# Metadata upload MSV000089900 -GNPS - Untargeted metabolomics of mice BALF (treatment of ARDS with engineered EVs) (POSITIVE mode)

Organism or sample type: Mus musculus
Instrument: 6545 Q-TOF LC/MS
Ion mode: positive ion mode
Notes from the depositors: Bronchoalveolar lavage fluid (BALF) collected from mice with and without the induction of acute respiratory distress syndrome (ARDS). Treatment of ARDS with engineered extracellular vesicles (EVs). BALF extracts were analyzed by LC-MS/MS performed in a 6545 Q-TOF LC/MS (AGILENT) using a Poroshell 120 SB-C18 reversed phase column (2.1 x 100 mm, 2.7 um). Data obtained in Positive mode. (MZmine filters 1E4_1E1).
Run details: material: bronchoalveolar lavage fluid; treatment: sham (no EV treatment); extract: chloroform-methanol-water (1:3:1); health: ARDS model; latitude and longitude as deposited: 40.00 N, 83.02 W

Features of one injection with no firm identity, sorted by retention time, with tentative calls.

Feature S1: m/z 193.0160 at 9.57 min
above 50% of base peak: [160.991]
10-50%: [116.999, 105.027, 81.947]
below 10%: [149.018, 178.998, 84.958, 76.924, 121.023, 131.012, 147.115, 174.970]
Candidate ion formulas, none certain: C7H5N4OS+, score 0.11.

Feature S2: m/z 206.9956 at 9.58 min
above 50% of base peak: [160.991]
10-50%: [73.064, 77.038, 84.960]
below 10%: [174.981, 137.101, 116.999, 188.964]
Likely calcium adduct ion: CaC8H7O4+. Estimated probability 0.54.

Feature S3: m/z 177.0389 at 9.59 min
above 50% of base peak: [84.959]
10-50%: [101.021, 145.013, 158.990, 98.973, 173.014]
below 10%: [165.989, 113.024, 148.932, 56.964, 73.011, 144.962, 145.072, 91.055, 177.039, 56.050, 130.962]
Tentative composition C6H9O6+. This spectrum alone may not be enough to confirm it. Much of the strong signal is not assigned to this ion.

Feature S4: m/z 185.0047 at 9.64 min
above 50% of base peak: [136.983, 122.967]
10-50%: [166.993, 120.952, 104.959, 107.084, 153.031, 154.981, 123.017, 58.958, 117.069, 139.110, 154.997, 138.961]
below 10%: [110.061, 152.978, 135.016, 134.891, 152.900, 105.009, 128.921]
Reads as inorganic or metal-containing ion. Estimated probability 0.80.

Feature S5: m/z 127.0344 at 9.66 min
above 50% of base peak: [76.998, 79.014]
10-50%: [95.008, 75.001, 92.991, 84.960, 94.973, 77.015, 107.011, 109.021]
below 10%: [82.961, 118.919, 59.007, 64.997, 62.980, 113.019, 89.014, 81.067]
Likely magnesium adduct ion: MgC3H7N2O2+. Estimated probability 0.71.

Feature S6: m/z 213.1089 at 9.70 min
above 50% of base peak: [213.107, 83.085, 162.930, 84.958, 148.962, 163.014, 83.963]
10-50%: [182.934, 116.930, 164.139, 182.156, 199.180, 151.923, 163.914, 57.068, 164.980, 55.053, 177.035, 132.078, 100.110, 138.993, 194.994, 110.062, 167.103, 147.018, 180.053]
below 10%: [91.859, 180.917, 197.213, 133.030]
Neutral losses: CH2O2 to 167.103.

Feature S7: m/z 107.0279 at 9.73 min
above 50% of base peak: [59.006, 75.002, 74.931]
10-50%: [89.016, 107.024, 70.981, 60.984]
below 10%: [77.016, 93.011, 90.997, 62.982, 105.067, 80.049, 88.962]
Neutral losses: CH4O to 75.002.

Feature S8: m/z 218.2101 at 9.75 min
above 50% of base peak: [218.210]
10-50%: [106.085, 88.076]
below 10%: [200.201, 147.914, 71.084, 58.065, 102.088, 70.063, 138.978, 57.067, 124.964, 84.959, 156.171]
Composition C12H28NO2+; not identified further. A better scan would help confirm this. Estimated probability 0.91.
Peak formulas, by exact mass: 218.210 = C12H28NO2+ (precursor); 200.201 = C12H26NO+ loss of H2O

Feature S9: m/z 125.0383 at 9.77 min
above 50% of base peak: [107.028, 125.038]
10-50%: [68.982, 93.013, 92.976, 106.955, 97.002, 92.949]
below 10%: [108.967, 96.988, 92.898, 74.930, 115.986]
Likely aluminium adduct ion: AlC2H10O4+. Estimated probability 0.79.

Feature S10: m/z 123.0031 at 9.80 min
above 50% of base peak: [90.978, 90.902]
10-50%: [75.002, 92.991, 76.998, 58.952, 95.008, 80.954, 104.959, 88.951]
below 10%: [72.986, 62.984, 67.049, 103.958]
Reads as inorganic or metal-containing ion. A better scan would help confirm this. Estimated probability 0.77.

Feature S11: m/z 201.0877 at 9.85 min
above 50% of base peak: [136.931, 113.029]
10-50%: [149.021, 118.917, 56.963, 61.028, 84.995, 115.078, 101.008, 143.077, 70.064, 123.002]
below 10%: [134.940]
No annotation.

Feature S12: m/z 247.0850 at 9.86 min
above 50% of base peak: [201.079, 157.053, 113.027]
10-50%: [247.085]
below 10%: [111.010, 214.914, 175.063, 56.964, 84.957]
Likely calcium adduct ion: CaC9H19O5+. Estimated probability 0.79.

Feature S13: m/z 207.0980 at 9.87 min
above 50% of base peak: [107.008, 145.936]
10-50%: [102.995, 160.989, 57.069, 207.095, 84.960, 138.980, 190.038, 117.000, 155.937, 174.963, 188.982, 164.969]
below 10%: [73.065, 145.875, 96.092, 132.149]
Unknown.

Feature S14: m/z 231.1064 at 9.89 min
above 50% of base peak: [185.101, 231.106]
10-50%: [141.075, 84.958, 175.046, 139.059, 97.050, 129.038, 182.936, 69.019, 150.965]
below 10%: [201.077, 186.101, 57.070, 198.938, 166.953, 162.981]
Neutral losses: CH2O2 to 185.101.

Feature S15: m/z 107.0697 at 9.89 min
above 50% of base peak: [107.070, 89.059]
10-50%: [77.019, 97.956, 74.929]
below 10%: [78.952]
[M+H]+ of C4H10O3, probably Diethylene glycol, OCCOCCO. Estimated probability 0.74.
Possible structures for C4H10O3 [M+H]+ (probability): Diethylene glycol, OCCOCCO 0.74; 1,2,4-Butanetriol, OCCC(O)CO 0.04; not listed 0.22
Peak formulas, by exact mass: 107.070 = C4H11O3+ (precursor); 89.059 = C4H9O2+ loss of H2O

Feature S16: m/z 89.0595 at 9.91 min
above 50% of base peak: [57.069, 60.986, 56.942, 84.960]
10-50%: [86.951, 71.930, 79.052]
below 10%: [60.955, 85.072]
Tentative composition C4H9O2+. A better scan would help confirm this. Much of the strong signal is not assigned to this ion.
